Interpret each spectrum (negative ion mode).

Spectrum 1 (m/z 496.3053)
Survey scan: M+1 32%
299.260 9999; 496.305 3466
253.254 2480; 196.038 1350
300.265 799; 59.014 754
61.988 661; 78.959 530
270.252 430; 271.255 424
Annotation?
A weak lead: LPE 18:0;O, C23H48NO8P, [M-H]-. Confidence 0.52. Retention time: 5.7 min. Energy setting: 28.
Fragment ions: 59.014 C2H3O2- | 78.959 O3P- | 196.038 C5H11NO5P- | 253.254 C17H33O- | 299.260 C18H35O3- loss of C5H12NO5P | 496.305 C23H47NO8P- (precursor)

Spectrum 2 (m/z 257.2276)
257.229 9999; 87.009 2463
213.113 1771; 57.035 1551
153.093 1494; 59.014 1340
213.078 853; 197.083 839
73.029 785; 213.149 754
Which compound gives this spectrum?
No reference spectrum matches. Formula: undetermined. Small ions: 57.035 C3H5O-. The spectrum may be mixed. Retention time: 5.8 min. Energy setting: 28.

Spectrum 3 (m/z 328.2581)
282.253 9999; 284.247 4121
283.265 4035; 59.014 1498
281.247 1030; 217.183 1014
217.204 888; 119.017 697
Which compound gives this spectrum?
Ion formula C19H35O4-; adduct and structure open. What was isolated is the M+1 isotope of that ion. The spectrum may be mixed. Retention time: 0.4 min. Energy setting: 28.

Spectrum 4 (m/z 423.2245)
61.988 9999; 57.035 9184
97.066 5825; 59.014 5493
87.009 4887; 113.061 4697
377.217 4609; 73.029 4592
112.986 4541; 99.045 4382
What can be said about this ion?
Best ion formula, uncertain: C19H35O10-. Confidence 0.59. The spectrum may be mixed. Retention time: 1.6 min. Energy setting: 28.
Fragment ions: 57.035 C3H5O- | 59.014 C2H3O2- | 73.029 C3H5O2- | 87.009 C3H3O3- | 97.066 C6H9O- | 99.045 C5H7O2- | 113.061 C6H9O2-

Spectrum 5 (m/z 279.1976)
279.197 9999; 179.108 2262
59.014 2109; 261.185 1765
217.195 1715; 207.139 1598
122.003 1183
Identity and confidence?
A weak lead: FA 17:3;O, C17H28O3, [M-H]-. Confidence 0.55. The spectrum may be mixed. Retention time: 3.0 min. Energy setting: 28.
Fragment ions: 59.014 C2H3O2- | 179.108 C11H15O2- loss of C6H12O | 207.139 C13H19O2- loss of C4H8O | 261.185 C17H25O2- loss of H2O | 279.197 C17H27O3- (precursor)

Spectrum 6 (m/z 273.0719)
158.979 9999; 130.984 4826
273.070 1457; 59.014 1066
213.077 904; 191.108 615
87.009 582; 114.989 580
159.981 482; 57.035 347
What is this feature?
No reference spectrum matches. Formula: undetermined. Small ions: 87.009 C3H3O3-, 59.014 C2H3O2-. The spectrum may be mixed. Retention time: 2.5 min. Energy setting: 28.

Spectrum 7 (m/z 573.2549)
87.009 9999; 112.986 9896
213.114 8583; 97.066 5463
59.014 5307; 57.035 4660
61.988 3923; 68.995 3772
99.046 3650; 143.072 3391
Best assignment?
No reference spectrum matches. Formula: undetermined. Small ions: 143.072 C7H11O3-, 99.046 C5H7O2-, 97.066 C6H9O-, 87.009 C3H3O3-, 59.014 C2H3O2-, 57.035 C3H5O-. The spectrum may be mixed. Retention time: 1.6 min. Energy setting: 28.

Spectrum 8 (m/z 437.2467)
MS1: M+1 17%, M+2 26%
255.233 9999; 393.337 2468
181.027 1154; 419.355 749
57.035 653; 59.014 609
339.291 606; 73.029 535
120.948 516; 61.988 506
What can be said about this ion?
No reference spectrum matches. Formula: undetermined. Small ions: 59.014 C2H3O2-, 57.035 C3H5O-. Retention time: 5.6 min. Energy setting: 28.

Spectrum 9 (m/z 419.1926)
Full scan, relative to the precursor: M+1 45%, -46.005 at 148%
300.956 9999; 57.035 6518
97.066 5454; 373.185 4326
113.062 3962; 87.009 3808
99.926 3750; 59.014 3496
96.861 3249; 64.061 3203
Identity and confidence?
Best ion formula, uncertain: C19H31O10-. Retention time: 4.3 min. Energy setting: 28.

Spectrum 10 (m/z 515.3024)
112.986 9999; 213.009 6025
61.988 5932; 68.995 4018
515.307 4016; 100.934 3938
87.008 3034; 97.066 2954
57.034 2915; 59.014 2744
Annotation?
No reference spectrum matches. Formula: undetermined. Small ions: 97.066 C6H9O-, 87.008 C3H3O3-, 59.014 C2H3O2-, 57.034 C3H5O-. The spectrum may be mixed. Retention time: 2.5 min. Energy setting: 28.

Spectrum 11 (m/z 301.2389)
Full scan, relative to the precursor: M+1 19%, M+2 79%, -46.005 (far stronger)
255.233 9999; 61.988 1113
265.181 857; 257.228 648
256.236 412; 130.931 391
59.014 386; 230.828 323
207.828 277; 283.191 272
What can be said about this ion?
Ion formula C17H33O4-; adduct and structure open. A better scan would help confirm this. Confidence 0.96. Retention time: 0.6 min. Energy setting: 28.
Fragment ions: 255.233 C16H31O2- loss of CH2O2

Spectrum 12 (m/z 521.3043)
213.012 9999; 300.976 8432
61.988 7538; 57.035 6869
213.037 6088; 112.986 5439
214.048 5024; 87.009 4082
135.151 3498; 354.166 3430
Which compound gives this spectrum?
Best ion formula, uncertain: C30H46ClO5-. Another ion of the same compound would help confirm this. Much of the strong signal is not assigned to this ion. Retention time: 4.1 min. Energy setting: 28.

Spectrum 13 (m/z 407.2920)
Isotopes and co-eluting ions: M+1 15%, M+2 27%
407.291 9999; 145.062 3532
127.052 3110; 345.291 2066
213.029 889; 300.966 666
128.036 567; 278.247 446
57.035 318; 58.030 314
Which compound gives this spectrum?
C23H39N2O4-; most likely C23H40N2O4 as [M-H]-. No structure assigned. Class: Carboxylic acids and derivatives. Confidence 0.96. Retention time: 4.5 min. Energy setting: 28.
Fragment ions: 57.035 C3H5O- | 58.030 C2H4NO- | 127.052 C5H7N2O2- | 128.036 C5H6NO3- | 145.062 C5H9N2O3- | 345.291 C22H37N2O- loss of CH2O3 | 407.291 C23H39N2O4- (precursor)

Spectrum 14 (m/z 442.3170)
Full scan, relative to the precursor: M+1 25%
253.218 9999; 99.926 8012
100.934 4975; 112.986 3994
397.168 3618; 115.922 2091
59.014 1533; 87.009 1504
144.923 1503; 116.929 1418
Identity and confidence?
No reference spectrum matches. Formula: undetermined. Small ions: 87.009 C3H3O3-, 59.014 C2H3O2-. Retention time: 4.0 min. Energy setting: 28.

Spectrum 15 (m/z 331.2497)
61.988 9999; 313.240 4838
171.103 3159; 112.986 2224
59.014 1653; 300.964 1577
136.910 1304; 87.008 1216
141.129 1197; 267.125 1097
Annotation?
Ion formula C18H35O5-; adduct and structure open. The spectrum may be mixed. Retention time: 0.6 min. Energy setting: 28.

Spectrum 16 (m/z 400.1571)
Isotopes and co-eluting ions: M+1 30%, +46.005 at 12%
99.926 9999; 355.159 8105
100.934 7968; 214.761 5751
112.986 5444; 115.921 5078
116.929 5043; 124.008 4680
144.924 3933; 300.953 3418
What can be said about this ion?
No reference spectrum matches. Formula: undetermined. Retention time: 2.2 min. Energy setting: 28.

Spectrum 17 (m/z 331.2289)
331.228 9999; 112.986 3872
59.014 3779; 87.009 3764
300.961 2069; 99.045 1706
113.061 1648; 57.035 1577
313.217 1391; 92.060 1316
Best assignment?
Ion formula C21H31O3-; adduct and structure open. A better scan would help confirm this. Confidence 0.95. The spectrum may be mixed. Retention time: 3.6 min. Energy setting: 28.
Fragment ions: 57.035 C3H5O- | 59.014 C2H3O2- | 87.009 C3H3O3- | 99.045 C5H7O2- | 113.061 C6H9O2- | 313.217 C21H29O2- loss of H2O | 331.228 C21H31O3- (precursor)
Candidates for C21H32O3 [M-H]-, with the chance of each: oxymetholone, CC12CC(=CO)C(=O)CC1CCC1C2CCC2(C)C1CCC2(C)O: 35% | other: 65%

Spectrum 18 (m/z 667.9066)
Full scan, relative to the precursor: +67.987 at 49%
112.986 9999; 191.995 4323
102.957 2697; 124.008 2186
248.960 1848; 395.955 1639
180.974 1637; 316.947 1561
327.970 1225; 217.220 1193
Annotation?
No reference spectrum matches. Formula: undetermined. Retention time: 1.4 min. Energy setting: 28.

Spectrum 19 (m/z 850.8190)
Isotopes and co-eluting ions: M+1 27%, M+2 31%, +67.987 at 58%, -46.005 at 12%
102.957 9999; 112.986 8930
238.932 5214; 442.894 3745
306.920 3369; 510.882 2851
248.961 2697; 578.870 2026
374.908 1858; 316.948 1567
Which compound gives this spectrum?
Likely salt cluster ion: C12H12O24ClNa12-. Confidence 0.87. Retention time: 1.3 min. Energy setting: 28.

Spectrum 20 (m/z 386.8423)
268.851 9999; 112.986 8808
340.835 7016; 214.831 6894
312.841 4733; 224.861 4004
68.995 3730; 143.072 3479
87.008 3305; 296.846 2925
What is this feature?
Reads as inorganic or metal-containing ion. Confidence 0.80. The spectrum may be mixed. Retention time: 0.8 min. Energy setting: 28.

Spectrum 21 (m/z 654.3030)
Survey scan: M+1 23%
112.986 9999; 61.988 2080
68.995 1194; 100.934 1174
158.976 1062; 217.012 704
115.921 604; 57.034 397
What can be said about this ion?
Best ion formula, uncertain: C30H50NNaO11P-. Another ion of the same compound would help confirm this. Confidence 0.85. Retention time: 3.3 min. Energy setting: 28.
Fragment ions: 68.995 CH2NaO2- | 112.986 C2H2NaO4-

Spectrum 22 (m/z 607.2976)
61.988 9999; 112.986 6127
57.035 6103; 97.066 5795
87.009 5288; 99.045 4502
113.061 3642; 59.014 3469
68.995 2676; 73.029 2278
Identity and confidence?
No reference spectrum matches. Formula: undetermined. Small ions: 113.061 C6H9O2-, 99.045 C5H7O2-, 97.066 C6H9O-, 87.009 C3H3O3-, 59.014 C2H3O2-, 57.035 C3H5O-. The spectrum may be mixed. Retention time: 1.8 min. Energy setting: 28.

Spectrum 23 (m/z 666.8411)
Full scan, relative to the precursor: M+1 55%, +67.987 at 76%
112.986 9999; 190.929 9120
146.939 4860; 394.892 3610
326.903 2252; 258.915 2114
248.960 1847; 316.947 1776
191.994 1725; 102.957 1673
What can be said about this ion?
Reads as inorganic or metal-containing ion. Confidence 0.80. Retention time: 1.3 min. Energy setting: 28.

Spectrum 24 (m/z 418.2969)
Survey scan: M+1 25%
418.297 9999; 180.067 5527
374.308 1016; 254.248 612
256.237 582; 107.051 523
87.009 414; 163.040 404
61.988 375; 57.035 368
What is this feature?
[M-H]- of C25H41NO4; probably Tyr-C16:0, CCCCCCCCCCCCCCCC(=O)NC(Cc1ccc(O)cc1)C(=O)O or a near isomer. Class: Carboxylic acids and derivatives. Confidence 0.76. Retention time: 5.8 min. Energy setting: 28.
Fragment ions: 57.035 C3H5O- | 87.009 C3H3O3- | 107.051 C7H7O- | 163.040 C9H7O3- | 180.067 C9H10NO3- | 254.248 C16H32NO- loss of C9H8O3 | 374.308 C24H40NO2- loss of CO2 | 418.297 C25H40NO4- (precursor)
Candidates for C25H41NO4 [M-H]-, with the chance of each: Tyr-C16:0, CCCCCCCCCCCCCCCC(=O)NC(Cc1ccc(O)cc1)C(=O)O: 76% | other: 24%

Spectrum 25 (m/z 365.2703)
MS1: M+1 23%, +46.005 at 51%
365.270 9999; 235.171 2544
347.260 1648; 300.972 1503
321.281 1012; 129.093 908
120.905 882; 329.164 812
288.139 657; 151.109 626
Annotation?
Probably FA 22:3;O2, C22H38O4, as [M-H]-. A better scan would help confirm this. Confidence 0.72. Retention time: 3.7 min. Energy setting: 28.
Fragment ions: 129.093 C7H13O2- | 235.171 C15H23O2- loss of C7H14O2 | 321.281 C21H37O2- loss of CO2 | 347.260 C22H35O3- loss of H2O | 365.270 C22H37O4- (precursor)

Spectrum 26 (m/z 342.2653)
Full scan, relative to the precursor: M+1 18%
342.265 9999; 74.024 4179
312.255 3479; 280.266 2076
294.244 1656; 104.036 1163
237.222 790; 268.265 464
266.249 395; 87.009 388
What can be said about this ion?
[M-H]- of C19H37NO4; probably Ser-C16:0, CCCCCCCCCCCCCCCC(=O)NC(CO)C(=O)O or a near isomer. Class: Carboxylic acids and derivatives. Confidence 0.86. Retention time: 5.5 min. Energy setting: 28.
Fragment ions: 74.024 C2H4NO2- | 87.009 C3H3O3- | 104.036 C3H6NO3- | 266.249 C17H32NO- loss of C2H4O3 | 268.265 C17H34NO- loss of C2H2O3 | 280.266 C18H34NO- loss of CH2O3 | 294.244 C18H32NO2- loss of CH4O2 | 312.255 C18H34NO3- loss of CH2O | 342.265 C19H36NO4- (precursor)
Candidates for C19H37NO4 [M-H]-, with the chance of each: Ser-C16:0, CCCCCCCCCCCCCCCC(=O)NC(CO)C(=O)O: 86% | other: 14%

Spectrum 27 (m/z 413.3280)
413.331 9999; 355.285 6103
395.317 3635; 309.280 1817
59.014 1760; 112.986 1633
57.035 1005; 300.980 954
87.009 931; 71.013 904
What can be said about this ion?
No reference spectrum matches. Ranked ion formulas (unconfirmed): C24H45O5- 0.93. Assuming C24H45O5-: fragments: 395.317 C24H43O4-, 355.285 C21H39O4-, 309.280 C20H37O2-, 87.009 C3H3O3-, 71.013 C3H3O2-, 59.014 C2H3O2-, 57.035 C3H5O-. Precursor loses H2O to 395.317. The spectrum may be mixed. Retention time: 4.0 min. Energy setting: 28.

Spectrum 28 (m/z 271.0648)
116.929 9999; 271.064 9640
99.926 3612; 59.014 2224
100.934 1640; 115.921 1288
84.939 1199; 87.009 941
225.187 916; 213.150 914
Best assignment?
Reads as inorganic or metal-containing ion. Confidence 0.80. The spectrum may be mixed. Retention time: 3.6 min. Energy setting: 28.

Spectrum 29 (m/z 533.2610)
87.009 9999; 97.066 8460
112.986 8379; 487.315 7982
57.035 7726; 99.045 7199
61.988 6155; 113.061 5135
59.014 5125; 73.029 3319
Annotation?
Ion formula C25H41O12-; adduct and structure open. A better scan would help confirm this. Confidence 0.92. The spectrum may be mixed. Retention time: 1.6 min. Energy setting: 28.
Fragment ions: 57.035 C3H5O- | 59.014 C2H3O2- | 73.029 C3H5O2- | 87.009 C3H3O3- | 97.066 C6H9O- | 99.045 C5H7O2- | 113.061 C6H9O2-

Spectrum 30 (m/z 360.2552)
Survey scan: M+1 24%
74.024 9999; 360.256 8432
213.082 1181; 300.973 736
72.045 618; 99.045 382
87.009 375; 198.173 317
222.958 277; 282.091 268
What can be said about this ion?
Probably FA 20:4 amide of glycine, C22H35NO3, as [M-H]-. Confidence 0.88. Retention time: 5.2 min. Energy setting: 28.
Fragment ions: 72.045 C3H6NO- | 74.024 C2H4NO2- | 360.256 C22H34NO3- (precursor)

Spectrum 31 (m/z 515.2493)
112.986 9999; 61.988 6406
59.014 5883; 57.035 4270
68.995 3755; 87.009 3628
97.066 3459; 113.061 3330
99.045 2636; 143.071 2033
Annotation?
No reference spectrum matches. Formula: undetermined. Small ions: 113.061 C6H9O2-, 99.045 C5H7O2-, 97.066 C6H9O-, 87.009 C3H3O3-, 59.014 C2H3O2-, 57.035 C3H5O-. The spectrum may be mixed. Retention time: 1.8 min. Energy setting: 28.

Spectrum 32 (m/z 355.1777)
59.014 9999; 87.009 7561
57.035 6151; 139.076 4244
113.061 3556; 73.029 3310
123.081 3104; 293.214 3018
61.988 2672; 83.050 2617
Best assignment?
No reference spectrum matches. Ranked ion formulas (unconfirmed): C19H23N4O3- 0.46; C18H27O7- 0.39. Small ions: 87.009 C3H3O3-, 73.029 C3H5O2-, 59.014 C2H3O2-, 57.035 C3H5O-. The spectrum may be mixed. Retention time: 1.9 min. Energy setting: 28.

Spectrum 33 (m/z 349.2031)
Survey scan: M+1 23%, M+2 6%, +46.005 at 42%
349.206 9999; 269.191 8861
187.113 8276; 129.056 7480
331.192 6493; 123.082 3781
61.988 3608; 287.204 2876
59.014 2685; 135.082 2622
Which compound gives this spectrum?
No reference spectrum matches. Ranked ion formulas (unconfirmed): C20H29O5- 0.90. Assuming C20H29O5-: fragments: 331.192 C20H27O4-, 269.191 C19H25O-, 187.113 C13H15O-, 135.082 C9H11O-, 129.056 C6H9O3-, 123.082 C8H11O-, 59.014 C2H3O2-. Precursor loses H2O to 331.192. Retention time: 2.0 min. Energy setting: 28.

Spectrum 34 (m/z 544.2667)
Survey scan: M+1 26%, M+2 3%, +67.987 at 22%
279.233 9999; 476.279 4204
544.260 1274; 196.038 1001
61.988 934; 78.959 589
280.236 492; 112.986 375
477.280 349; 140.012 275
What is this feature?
Probably LPE 18:2, C23H44NO7P, as [M-H+HCOONa]-. Another ion of the same compound would help confirm this. Confidence 0.86. Retention time: 4.6 min. Energy setting: 28.
Fragment ions: 78.959 O3P- | 279.233 C18H31O2- | 476.279 C23H43NO7P- loss of CHNaO2 | 544.260 C24H44NNaO9P- (precursor)

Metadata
Organism: Mus musculus
Mass spectrometer: Thermo Q Exactive HF hybrid Orbitrap
Sample: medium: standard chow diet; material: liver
Title: Untargeted lipidomics of WT and Cyp2c44(-/-) mice liver.
